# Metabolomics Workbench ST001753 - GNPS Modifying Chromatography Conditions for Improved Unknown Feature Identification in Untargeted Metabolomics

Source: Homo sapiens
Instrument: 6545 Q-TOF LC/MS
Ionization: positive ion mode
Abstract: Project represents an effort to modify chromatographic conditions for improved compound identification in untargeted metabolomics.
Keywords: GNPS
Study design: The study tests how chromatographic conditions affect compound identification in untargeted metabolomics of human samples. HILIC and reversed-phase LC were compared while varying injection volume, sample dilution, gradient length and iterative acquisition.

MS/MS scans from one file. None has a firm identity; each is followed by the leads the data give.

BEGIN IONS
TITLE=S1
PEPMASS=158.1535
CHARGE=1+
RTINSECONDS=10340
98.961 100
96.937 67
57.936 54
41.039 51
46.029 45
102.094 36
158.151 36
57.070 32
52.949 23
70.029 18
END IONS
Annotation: Best ion formula, uncertain: C9H20NO+. The call may need more than this one scan. Some main peaks are unassigned, so the spectrum may be mixed.

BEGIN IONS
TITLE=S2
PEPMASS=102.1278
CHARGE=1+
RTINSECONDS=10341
58.066 100 C3H8N+ loss of C3H8
102.128 69 C6H16N+ precursor
74.097 58 C4H12N+ loss of C2H4
72.081 36 C4H10N+ loss of C2H6
46.065 32 C2H8N+ loss of C4H8
44.050 18 C2H6N+ loss of C4H10
41.039 8 C3H5+ loss of C3H11N
57.071 4
END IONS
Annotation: Likely Triethylamine, CCN(CC)CC (C6H15N, [M+H]+). Class: Organonitrogen compounds. Confidence 0.80.
Structure candidates for C6H15N [M+H]+, most likely first: Triethylamine, CCN(CC)CC (80%) | other (20%)

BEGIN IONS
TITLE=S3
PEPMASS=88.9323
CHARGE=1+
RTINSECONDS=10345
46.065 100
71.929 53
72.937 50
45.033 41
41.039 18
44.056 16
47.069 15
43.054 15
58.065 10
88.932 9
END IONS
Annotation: Reads as iron adduct ion (FeHO2+). Confidence 0.97.

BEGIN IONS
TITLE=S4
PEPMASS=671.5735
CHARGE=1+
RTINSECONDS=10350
671.573 100 C45H76NaO2+ precursor
303.228 13 C18H32NaO2+
304.236 1
189.162 1
369.344 1
100.112 1
81.071 1
543.997 1
398.885 1
END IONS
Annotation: A weak lead: CE 18:2, C45H76O2, [M+Na]+. Confidence 0.65.

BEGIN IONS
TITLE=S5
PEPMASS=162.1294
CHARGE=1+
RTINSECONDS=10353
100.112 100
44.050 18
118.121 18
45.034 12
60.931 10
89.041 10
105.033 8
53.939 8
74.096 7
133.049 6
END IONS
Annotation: By mass alone: 100.112 C6H14N+, 74.096 C4H12N+, 44.050 C2H6N+. Formula: undetermined. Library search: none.

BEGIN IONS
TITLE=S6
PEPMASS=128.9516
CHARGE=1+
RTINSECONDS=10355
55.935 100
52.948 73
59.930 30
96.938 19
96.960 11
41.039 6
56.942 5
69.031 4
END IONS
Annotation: Reads as inorganic or metal-containing ion. Confidence 0.80.

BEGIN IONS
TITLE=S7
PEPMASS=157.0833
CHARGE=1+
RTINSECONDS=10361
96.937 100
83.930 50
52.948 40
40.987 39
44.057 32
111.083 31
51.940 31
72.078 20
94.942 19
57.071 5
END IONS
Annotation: Reads as inorganic or metal-containing ion. Confidence 0.80.

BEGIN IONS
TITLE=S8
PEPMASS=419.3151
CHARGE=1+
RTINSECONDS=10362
71.086 100 C5H11+
149.023 88 C8H5O3+
85.102 54 C6H13+
57.070 50 C4H9+
43.056 12
167.031 10
72.089 10
64.978 9
154.068 8
90.978 7
END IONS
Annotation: Best ion formula, uncertain: C26H43O4+. The call may need more than this one scan. Confidence 0.70.

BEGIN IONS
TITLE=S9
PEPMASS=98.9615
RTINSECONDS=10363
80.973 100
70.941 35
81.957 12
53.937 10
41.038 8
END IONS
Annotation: Reads as inorganic or metal-containing ion. Confidence 0.80.

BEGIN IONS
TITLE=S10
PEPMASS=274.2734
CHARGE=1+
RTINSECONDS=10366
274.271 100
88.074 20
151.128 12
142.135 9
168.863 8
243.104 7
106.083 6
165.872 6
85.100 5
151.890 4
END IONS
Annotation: Tentatively Lauryldiethanolamine, CCCCCCCCCCCCN(CCO)CCO or a related isomer (C16H35NO2, [M+H]+).

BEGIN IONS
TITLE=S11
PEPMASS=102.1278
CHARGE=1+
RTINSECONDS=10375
58.065 100 C3H8N+ loss of C3H8
74.096 76 C4H12N+ loss of C2H4
102.127 71 C6H16N+ precursor
46.065 65 C2H8N+ loss of C4H8
72.080 19 C4H10N+ loss of C2H6
41.039 17 C3H5+ loss of C3H11N
44.050 12 C2H6N+ loss of C4H10
57.069 6 C4H9+ loss of C2H7N
46.029 6
END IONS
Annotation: Likely Triethylamine, CCN(CC)CC (C6H15N, [M+H]+). Class: Organonitrogen compounds. Confidence 0.80.
Structure candidates for C6H15N [M+H]+, most likely first: Triethylamine, CCN(CC)CC (80%) | other (20%)

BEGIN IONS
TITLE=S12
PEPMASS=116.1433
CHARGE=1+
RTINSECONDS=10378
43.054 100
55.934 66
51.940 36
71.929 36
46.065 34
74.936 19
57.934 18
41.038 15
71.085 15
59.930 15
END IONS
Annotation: Ion C7H18N+, likely [M+H]+ of C7H17N; structure open. Some main peaks are unassigned, so the spectrum may be mixed.

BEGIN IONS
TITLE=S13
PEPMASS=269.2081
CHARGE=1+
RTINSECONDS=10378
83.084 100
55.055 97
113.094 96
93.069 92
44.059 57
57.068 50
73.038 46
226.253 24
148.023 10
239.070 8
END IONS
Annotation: By mass alone: 93.069 C7H9+, 83.084 C6H11+, 55.055 C4H7+. Formula: undetermined. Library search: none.

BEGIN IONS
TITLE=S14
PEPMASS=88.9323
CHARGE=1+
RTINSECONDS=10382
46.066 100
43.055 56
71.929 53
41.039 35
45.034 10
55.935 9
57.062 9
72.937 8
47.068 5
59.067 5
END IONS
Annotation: Reads as iron adduct ion (FeHO2+). Confidence 0.97.

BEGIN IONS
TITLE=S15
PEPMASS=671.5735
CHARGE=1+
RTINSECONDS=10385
671.573 100 C45H76NaO2+ precursor
303.229 13
304.234 2
611.746 2
83.084 2 C6H11+
95.084 1
552.115 1
446.765 1
457.847 1
END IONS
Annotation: A weak lead: CE 18:2, C45H76O2, [M+Na]+. Confidence 0.56.

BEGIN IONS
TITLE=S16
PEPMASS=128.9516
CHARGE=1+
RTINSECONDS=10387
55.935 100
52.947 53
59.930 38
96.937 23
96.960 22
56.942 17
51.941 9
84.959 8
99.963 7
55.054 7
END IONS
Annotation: Reads as inorganic or metal-containing ion. Confidence 0.80.

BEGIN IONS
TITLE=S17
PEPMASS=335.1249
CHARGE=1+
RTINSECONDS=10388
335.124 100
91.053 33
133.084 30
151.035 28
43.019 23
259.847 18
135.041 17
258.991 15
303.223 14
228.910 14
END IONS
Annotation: Best ion formula, uncertain: C19H20NaO4+.

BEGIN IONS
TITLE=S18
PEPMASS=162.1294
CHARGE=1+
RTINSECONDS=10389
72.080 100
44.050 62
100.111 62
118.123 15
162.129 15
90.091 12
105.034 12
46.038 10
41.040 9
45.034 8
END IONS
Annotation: By mass alone: 100.111 C6H14N+, 72.080 C4H10N+, 44.050 C2H6N+. Formula: undetermined. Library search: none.

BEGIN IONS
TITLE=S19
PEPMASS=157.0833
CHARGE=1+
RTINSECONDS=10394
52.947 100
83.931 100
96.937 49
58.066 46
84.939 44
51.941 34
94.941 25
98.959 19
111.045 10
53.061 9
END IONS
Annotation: Reads as inorganic or metal-containing ion. Confidence 0.80.

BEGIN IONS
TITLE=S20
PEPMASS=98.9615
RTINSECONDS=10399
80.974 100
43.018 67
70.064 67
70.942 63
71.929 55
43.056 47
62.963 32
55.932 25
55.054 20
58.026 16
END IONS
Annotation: Reads as inorganic or metal-containing ion. A better scan would help confirm this. Confidence 0.78.

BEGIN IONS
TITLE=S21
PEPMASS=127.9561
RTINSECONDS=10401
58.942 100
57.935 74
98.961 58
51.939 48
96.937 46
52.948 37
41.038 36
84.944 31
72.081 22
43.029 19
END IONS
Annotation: Reads as inorganic or metal-containing ion. Confidence 0.80.

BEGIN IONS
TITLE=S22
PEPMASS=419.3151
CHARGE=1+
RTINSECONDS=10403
71.085 100 C5H11+
149.022 90 C8H5O3+
57.071 44 C4H9+
85.102 44
268.994 14
179.067 11
281.823 9
64.970 8
284.806 8
150.028 8
END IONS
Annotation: Best ion formula, uncertain: C26H43O4+. The call may need more than this one scan. Confidence 0.75.

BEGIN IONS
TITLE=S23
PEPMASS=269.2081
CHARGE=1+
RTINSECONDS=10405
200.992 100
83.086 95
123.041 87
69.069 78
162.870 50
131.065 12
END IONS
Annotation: By mass alone: 69.069 C5H9+. Formula: undetermined. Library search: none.

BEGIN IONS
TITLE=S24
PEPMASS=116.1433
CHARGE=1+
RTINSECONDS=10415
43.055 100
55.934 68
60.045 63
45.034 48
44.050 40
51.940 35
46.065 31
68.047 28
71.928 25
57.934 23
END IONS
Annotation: Ion C7H18N+, likely [M+H]+ of C7H17N; structure open. Some main peaks are unassigned, so the spectrum may be mixed.

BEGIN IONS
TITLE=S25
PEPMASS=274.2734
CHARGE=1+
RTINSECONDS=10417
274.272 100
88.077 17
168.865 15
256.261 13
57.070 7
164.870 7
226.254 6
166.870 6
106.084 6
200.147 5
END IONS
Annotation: The ion is C16H36NO2+.

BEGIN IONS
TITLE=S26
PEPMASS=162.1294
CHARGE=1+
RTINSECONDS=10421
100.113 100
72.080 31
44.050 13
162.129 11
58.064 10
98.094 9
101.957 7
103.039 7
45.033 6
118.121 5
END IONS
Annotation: By mass alone: 44.050 C2H6N+. Formula: undetermined. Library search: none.

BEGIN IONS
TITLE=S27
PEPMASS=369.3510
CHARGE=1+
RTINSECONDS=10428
147.116 100 C11H15+
369.351 95 C27H45+ precursor
161.131 83 C12H17+
109.101 69 C8H13+
95.087 65
149.134 47
135.114 44
175.147 32 C13H19+
69.070 31 C5H9+
257.221 29
END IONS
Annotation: Tentatively 5-beta-cholestan-3-beta,6-beta-diol, CC(C)CCCC(C)C1CCC2C3CC(O)C4CC(O)CCC4(C)C3CCC12C or a related isomer (C27H48O2, [M+H-2H2O]+). Class: Steroids and steroid derivatives. Confidence 0.66.

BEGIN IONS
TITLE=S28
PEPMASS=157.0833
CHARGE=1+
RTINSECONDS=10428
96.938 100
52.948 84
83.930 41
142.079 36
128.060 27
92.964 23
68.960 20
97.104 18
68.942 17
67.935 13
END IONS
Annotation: Reads as inorganic or metal-containing ion. Confidence 0.80.

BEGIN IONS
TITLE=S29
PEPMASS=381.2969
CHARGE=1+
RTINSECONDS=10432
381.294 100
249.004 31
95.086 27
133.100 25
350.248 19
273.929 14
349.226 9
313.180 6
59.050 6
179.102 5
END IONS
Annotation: By mass alone: 133.100 C10H13+, 95.086 C7H11+. Formula: undetermined. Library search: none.

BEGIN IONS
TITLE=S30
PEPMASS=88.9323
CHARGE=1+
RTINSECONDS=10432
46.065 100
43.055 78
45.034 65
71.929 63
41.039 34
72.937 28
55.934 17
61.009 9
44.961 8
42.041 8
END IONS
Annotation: Reads as iron adduct ion (FeHO2+). Confidence 0.97.
